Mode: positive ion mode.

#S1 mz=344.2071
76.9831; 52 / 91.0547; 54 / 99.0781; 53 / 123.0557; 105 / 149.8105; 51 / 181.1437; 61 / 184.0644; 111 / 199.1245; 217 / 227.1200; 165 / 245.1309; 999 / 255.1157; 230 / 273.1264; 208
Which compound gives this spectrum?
Ion formula probably C17H30NO6+. This ion alone may not settle the call. Much of the strong signal is not assigned to this ion. Retention 7.4 min.

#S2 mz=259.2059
55.0542; 289 "C4H7+" / 59.0491; 351 "C3H7O+" / 67.0542; 236 "C5H7+" / 69.0698; 634 "C5H9+" / 71.0490; 976 "C4H7O+" / 79.0542; 154 "C6H7+" / 81.0698; 389 "C6H9+" / 93.0698; 288 "C7H9+" / 95.0855; 487 "C7H11+" / 99.0441; 356 / 105.0700; 264 "C8H9+" / 107.0856; 309 "C8H11+" / 109.1012; 251 "C8H13+" / 119.0857; 349 "C9H11+" / 121.1013; 213 "C9H13+" / 123.1168; 123 "C9H15+" / 131.0704; 671 / 131.0855; 129 "C10H11+" / 133.1013; 170 "C10H13+" / 145.0525; 564 / 145.1015; 190 "C11H13+" / 157.1015; 183 "C12H13+" / 159.1173; 249 "C12H15+" / 171.1172; 136 "C13H15+ (loss of C5H12O)" / 185.0715; 999 / 201.1642; 116 "C15H21+ (loss of C3H6O)" / 207.8764; 138 / 259.2076; 169 "precursor"
What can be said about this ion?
Ion formula probably C18H27O+. Retention 7.4 min.

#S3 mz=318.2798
58.0654; 415 "C3H8N+" / 59.0593; 35 / 91.0548; 999 "C7H7+" / 165.8829; 34 / 193.1120; 44 / 193.1354; 36 / 226.2190; 263 / 233.0942; 88 / 252.7469; 42 / 259.0367; 36 / 264.8875; 46 / 318.2823; 189 "precursor"
Which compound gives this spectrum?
Likely formula C21H36NO ([M]+, ion C21H36NO+). This scan alone may not settle the call. Retention 7.4 min.
Candidates for C21H36NO [M]+, with the chance of each: CC(=O)CCCCCCCCCC[N+](C)(C)Cc1ccccc1 (in silico), p=0.12 | none of these, p=0.88

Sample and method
Organism: Streptomyces coelicolor
Mass spectrometer: Orbitrap ID-X
Preparation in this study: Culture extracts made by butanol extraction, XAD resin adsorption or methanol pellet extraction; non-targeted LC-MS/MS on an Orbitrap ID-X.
Extract: butanol
Method: Orbitrap ID-X LC-MS/MS
Project: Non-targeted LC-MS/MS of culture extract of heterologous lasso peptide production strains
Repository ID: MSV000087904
